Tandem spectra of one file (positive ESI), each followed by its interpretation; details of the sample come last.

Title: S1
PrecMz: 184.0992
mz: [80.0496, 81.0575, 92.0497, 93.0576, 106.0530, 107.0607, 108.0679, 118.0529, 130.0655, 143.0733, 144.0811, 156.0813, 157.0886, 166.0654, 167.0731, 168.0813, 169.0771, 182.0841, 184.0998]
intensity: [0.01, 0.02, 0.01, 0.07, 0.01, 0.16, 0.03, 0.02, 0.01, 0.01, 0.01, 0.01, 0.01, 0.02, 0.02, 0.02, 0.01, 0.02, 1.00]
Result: Losses from the precursor: NH3 to 167.0731. Small ions: 169.0771 C11H9N2+, 156.0813 C11H10N+, 107.0607 C6H7N2+. Retention 671 s.

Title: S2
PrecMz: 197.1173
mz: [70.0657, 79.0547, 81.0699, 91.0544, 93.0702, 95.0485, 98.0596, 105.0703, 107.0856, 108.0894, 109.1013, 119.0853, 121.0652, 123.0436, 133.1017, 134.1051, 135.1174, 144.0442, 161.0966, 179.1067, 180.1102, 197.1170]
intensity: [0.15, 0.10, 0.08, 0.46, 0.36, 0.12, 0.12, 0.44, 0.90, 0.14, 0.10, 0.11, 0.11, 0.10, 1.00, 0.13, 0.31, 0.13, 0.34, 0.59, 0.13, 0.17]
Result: Losses from the precursor: H2O to 179.1067, 2 H2O to 161.0966, CH2O2 + H2O to 133.1017. Small ions: 135.1174 C10H15+, 133.1017 C10H13+, 121.0652 C8H9O+, 119.0853 C9H11+, 109.1013 C8H13+, 107.0856 C8H11+, 105.0703 C8H9+, 93.0702 C7H9+, 91.0544 C7H7+, 81.0699 C6H9+, 79.0547 C6H7+. Commonly read as 91.0544 (benzyl or tropylium), though other structures fit. Retention 647 s.

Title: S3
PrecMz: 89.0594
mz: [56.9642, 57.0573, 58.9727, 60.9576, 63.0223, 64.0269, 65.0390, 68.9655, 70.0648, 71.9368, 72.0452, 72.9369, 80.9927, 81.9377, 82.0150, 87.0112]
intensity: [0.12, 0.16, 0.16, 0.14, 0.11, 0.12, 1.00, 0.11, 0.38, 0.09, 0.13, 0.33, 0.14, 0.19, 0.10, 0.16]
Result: No confident match or formula. Retention 659 s.

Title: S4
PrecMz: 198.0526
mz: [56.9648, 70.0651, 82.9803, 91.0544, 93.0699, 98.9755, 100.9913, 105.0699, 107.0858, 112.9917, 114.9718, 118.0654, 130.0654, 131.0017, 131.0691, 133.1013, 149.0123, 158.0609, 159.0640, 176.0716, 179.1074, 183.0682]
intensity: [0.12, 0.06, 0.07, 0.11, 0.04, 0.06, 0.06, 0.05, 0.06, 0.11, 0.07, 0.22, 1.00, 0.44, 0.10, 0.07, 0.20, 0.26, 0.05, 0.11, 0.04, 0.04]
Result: C10H9NNaO2+; most likely C10H9NO2 as [M+Na]+. No structure assigned. This scan alone may not settle the call. Retention 592 s.
Fragment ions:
158.0609 C10H8NO+ (loss of HNaO)
130.0654 C9H8N+ (loss of CHNaO2)
118.0654 C8H8N+ (loss of C2HNaO2)
105.0699 C8H9+ (loss of C2NNaO2)
93.0699 C7H9+
91.0544 C7H7+

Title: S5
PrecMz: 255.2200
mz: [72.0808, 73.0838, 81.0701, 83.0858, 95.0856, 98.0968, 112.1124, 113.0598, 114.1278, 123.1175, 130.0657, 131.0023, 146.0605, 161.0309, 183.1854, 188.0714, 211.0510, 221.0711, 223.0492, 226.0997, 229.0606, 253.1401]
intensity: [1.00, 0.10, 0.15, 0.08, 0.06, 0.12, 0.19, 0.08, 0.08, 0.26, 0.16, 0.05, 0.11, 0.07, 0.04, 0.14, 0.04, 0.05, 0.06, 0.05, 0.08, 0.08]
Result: Small ions: 114.1278 C7H16N+, 112.1124 C7H14N+, 98.0968 C6H12N+, 72.0808 C4H10N+. Retention 626 s.

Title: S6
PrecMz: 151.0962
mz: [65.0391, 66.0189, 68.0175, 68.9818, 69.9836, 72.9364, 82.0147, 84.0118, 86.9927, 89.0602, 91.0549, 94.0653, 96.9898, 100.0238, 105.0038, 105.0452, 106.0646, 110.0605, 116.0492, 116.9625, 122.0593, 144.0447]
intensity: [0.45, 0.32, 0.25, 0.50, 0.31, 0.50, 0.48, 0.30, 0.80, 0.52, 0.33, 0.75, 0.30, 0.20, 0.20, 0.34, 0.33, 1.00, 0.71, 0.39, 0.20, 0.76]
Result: C6H15O4+; most likely C6H14O4 as [M+H]+. No structure assigned. Much of the strong signal is not assigned to this ion. Retention 659 s.

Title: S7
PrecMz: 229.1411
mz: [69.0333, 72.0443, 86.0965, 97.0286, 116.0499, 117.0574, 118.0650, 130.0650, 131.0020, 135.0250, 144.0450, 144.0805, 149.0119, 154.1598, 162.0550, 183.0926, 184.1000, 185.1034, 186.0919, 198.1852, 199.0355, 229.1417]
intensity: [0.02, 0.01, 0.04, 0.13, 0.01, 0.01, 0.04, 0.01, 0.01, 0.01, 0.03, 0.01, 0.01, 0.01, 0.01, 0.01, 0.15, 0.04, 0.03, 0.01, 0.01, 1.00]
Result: Small ions: 118.0650 C8H8N+, 86.0965 C5H12N+. Commonly read as 86.0965 (leucine or isoleucine immonium), though other structures fit. Retention 651 s.

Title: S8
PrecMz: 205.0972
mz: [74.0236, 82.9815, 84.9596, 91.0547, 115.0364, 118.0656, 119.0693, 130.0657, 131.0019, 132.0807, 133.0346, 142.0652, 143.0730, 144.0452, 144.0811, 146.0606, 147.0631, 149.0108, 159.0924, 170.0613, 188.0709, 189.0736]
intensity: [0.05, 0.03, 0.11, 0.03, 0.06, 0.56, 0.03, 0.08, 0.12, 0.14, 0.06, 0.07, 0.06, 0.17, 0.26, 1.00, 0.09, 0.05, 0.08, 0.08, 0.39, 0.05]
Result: C11H13N2O2+; most likely C11H12N2O2 as [M+H]+. No structure assigned. Likely class: Indoles and derivatives. Retention 644 s.
Possible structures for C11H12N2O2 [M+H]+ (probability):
0.30 Tryptophan, NC(Cc1c[nH]c2ccccc12)C(=O)O
0.70 none of these
Fragment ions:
188.0709 C11H10NO2+ (loss of NH3)
170.0613 C11H8NO+ (loss of H2O + NH3)
159.0924 C10H11N2+ (loss of CH2O2)
146.0606 C9H8NO+ (loss of C2H5NO)
144.0811 C10H10N+ (loss of CH3NO2)
144.0452 C9H6NO+ (loss of C2H7NO)
142.0652 C10H8N+ (loss of CH5NO2)
132.0807 C9H10N+ (loss of C2H3NO2)
130.0657 C9H8N+ (loss of C2H5NO2)
118.0656 C8H8N+ (loss of C3H5NO2)
74.0236 C2H4NO2+

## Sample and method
MS platform: maXis
Preparation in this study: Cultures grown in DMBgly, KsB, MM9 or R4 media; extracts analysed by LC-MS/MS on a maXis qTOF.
Run details: run type: medium control; medium: DMBgly
Dataset: Dataset Creation from GNPS Molcular Networking - Pseudomonas, streptomycetes, and Nocardia spp.
Tags: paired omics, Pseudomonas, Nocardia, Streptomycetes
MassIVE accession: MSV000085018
